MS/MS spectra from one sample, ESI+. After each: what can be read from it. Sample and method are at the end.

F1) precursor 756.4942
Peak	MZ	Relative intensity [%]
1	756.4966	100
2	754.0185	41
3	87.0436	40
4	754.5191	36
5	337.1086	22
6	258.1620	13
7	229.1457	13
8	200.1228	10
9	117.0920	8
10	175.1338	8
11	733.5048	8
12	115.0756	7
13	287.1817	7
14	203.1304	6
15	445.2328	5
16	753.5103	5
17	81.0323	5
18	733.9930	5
By mass alone: 115.0756 C6H11O2+, 87.0436 C4H7O2+. Formula: undetermined. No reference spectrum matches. Observed at 523 s.

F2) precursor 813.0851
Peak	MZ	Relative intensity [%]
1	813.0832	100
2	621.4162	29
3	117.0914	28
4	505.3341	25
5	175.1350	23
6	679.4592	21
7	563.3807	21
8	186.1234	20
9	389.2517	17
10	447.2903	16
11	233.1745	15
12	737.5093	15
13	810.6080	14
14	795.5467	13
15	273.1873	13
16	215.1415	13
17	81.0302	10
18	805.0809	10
By mass alone: 117.0914 C6H13O2+. Formula: undetermined. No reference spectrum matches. Observed at 524 s.

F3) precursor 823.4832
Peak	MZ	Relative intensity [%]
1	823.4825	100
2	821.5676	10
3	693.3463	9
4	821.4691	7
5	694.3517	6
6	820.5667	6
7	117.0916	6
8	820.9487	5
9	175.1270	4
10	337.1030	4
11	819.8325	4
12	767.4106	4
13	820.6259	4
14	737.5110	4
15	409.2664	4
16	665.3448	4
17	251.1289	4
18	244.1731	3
Ion formula probably C42H72NaO14+. A better scan would help confirm this. Observed at 524 s.

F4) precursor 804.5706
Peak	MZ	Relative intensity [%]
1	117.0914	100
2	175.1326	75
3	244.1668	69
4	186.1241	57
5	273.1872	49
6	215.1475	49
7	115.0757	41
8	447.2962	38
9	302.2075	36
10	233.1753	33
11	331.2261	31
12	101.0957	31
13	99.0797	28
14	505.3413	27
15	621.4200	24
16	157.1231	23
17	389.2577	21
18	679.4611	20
By mass alone: 117.0914 C6H13O2+, 115.0757 C6H11O2+. Formula: undetermined. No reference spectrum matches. Observed at 525 s.

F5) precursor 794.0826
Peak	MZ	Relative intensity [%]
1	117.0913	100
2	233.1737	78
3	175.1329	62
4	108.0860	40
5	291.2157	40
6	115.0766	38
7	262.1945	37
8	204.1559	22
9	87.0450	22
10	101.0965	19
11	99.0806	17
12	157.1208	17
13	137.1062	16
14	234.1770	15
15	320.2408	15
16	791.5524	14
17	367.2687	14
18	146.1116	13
By mass alone: 117.0913 C6H13O2+, 101.0965 C6H13O+, 99.0806 C6H11O+. Formula: undetermined. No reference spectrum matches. Observed at 525 s.

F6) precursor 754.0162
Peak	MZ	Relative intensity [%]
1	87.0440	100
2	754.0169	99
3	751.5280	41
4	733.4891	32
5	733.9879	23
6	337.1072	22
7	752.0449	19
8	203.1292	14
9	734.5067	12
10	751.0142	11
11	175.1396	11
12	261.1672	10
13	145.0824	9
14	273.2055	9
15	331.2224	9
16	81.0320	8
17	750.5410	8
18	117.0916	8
By mass alone: 117.0916 C6H13O2+, 87.0440 C4H7O2+. Formula: undetermined. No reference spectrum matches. Observed at 525 s.

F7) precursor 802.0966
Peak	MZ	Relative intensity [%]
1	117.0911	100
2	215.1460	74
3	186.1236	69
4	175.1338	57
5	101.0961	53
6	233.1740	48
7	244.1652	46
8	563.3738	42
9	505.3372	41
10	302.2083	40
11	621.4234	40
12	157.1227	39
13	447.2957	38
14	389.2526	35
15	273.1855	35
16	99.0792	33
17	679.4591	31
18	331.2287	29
By mass alone: 157.1227 C9H17O2+, 117.0911 C6H13O2+, 101.0961 C6H13O+. Formula: undetermined. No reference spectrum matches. Observed at 525 s.

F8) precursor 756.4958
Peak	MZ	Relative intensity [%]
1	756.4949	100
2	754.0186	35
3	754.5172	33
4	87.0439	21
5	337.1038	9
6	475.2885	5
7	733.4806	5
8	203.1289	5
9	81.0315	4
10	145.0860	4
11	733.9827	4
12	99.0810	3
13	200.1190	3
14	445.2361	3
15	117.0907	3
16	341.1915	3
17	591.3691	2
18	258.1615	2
By mass alone: 145.0860 C7H13O3+, 99.0810 C6H11O+, 87.0439 C4H7O2+. Formula: undetermined. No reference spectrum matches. Observed at 526 s.

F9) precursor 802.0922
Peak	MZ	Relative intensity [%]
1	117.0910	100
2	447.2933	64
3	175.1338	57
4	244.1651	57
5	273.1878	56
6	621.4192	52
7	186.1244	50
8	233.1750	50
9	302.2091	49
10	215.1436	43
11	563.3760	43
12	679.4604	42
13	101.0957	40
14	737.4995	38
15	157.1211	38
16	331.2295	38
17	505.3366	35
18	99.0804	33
By mass alone: 117.0910 C6H13O2+. Formula: undetermined. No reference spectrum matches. Observed at 526 s.

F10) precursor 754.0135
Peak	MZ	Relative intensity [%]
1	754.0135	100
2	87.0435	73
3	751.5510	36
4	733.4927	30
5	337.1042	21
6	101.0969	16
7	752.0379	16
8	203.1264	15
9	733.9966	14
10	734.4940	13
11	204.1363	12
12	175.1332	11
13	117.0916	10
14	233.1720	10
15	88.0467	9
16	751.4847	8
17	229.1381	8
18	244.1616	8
By mass alone: 117.0916 C6H13O2+, 87.0435 C4H7O2+. Formula: undetermined. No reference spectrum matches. Observed at 526 s.

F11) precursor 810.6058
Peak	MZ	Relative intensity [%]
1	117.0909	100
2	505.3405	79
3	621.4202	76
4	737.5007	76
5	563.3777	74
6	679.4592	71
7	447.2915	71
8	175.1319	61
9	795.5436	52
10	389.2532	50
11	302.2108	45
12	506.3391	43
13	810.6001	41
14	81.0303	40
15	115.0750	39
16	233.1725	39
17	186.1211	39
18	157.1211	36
By mass alone: 117.0909 C6H13O2+. Formula: undetermined. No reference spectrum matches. Observed at 526 s.

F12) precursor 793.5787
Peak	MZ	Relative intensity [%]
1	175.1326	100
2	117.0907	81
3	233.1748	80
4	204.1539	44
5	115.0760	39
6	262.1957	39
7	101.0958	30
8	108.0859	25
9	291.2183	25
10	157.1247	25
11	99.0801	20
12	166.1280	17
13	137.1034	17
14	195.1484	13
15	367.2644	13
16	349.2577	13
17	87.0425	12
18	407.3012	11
By mass alone: 115.0760 C6H11O2+. Formula: undetermined. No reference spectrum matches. Observed at 526 s.

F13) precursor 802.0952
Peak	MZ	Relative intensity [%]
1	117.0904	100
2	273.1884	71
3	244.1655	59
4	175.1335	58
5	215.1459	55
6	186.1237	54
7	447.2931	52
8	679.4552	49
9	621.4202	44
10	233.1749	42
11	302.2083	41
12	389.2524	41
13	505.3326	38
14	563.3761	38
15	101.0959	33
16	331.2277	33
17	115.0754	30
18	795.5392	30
By mass alone: 115.0754 C6H11O2+. Formula: undetermined. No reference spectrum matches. Observed at 527 s.

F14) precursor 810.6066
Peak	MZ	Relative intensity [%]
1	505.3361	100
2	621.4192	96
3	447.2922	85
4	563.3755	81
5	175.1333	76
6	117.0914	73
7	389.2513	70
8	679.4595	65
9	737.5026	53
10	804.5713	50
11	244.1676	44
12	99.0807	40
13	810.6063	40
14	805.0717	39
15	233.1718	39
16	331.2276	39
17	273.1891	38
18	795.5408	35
By mass alone: 117.0914 C6H13O2+, 99.0807 C6H11O+. Formula: undetermined. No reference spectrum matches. Observed at 527 s.

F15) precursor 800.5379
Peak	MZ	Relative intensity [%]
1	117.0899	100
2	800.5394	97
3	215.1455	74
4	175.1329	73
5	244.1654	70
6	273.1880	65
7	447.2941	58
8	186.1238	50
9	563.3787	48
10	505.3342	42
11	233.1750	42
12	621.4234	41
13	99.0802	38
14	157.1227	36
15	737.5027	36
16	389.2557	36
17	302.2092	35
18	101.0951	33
Ion formula probably C43H79NO10P+. A better scan would help confirm this. Observed at 529 s.
Fragment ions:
  800.5394 precursor
  389.2557 C23H35NO4+•
  233.1750 C12H25O4+
  175.1329 C9H19O3+
  157.1227 C9H17O2+
  117.0899 C6H13O2+
  101.0951 C6H13O+
  99.0802 C6H11O+

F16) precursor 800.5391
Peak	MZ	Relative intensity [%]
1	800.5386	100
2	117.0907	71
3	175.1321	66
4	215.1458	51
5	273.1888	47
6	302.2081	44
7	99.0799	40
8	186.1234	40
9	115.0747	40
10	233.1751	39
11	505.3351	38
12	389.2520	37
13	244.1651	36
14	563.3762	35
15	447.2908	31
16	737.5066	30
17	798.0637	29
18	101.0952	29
Ion formula probably C43H79NO10P+. A better scan would help confirm this. Observed at 529 s.

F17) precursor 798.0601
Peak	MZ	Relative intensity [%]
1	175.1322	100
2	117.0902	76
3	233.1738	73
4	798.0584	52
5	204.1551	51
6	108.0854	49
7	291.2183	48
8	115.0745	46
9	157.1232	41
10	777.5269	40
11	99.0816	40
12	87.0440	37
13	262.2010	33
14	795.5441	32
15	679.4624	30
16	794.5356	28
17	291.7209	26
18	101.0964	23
By mass alone: 101.0964 C6H13O+, 87.0440 C4H7O2+. Formula: undetermined. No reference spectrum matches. Observed at 529 s.

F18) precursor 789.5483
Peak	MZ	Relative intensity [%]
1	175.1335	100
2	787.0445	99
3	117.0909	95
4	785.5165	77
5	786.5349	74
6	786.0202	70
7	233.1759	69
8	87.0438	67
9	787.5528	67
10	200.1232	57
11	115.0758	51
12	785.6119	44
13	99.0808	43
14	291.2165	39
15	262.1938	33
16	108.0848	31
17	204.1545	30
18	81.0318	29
By mass alone: 115.0758 C6H11O2+, 99.0808 C6H11O+, 87.0438 C4H7O2+. Formula: undetermined. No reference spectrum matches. Observed at 530 s.

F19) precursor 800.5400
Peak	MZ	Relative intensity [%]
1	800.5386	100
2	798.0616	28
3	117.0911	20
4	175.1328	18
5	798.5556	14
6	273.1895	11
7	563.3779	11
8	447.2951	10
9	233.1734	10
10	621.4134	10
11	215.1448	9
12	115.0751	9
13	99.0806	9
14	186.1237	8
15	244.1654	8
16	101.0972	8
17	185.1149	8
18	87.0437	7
Ion formula probably C43H79NO10P+. A better scan would help confirm this. Observed at 531 s.

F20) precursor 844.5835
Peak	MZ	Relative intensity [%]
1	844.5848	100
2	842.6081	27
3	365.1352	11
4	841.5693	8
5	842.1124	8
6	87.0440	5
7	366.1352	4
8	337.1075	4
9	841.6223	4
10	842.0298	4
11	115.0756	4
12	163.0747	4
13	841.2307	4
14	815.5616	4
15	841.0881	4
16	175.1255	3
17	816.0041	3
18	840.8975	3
By mass alone: 115.0756 C6H11O2+, 87.0440 C4H7O2+. Formula: undetermined. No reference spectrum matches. Observed at 531 s.

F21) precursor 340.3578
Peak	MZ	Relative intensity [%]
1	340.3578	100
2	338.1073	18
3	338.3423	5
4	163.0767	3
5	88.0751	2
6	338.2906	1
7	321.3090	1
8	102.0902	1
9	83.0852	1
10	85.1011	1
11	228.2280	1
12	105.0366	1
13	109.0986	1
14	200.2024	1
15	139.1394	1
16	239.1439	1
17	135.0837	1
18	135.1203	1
Ion formula probably C22H46NO+. Observed at 532 s.

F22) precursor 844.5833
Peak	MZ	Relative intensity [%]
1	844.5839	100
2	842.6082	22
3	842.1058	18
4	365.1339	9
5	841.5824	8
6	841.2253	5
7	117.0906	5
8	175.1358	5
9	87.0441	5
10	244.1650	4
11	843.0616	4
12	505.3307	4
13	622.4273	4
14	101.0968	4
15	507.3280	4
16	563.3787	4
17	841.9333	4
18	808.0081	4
By mass alone: 101.0968 C6H13O+, 87.0441 C4H7O2+. Formula: undetermined. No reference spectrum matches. Observed at 532 s.

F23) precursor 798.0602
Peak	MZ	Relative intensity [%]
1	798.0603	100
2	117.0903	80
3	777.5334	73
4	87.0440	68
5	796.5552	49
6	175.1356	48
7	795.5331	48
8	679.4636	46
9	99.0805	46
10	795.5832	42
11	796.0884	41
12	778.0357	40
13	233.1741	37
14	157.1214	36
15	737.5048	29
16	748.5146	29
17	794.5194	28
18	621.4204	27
By mass alone: 99.0805 C6H11O+, 87.0440 C4H7O2+. Formula: undetermined. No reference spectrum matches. Observed at 532 s.

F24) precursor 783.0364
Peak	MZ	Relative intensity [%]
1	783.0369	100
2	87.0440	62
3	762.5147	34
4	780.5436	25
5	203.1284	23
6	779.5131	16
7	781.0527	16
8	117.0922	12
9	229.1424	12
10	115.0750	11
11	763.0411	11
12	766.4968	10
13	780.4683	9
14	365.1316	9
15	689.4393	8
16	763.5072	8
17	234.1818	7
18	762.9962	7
By mass alone: 87.0440 C4H7O2+. Formula: undetermined. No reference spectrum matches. Observed at 534 s.

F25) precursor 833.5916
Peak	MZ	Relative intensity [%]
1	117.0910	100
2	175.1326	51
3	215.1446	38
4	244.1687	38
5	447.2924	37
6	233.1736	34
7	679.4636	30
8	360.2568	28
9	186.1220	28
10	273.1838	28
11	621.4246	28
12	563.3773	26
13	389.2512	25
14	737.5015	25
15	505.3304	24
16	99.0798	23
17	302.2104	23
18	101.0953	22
By mass alone: 117.0910 C6H13O2+. Formula: undetermined. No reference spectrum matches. Observed at 535 s.

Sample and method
Organism or sample type: Homo sapiens
MS platform: maXis
Material: feces
Project: Danone fermentation study
MassIVE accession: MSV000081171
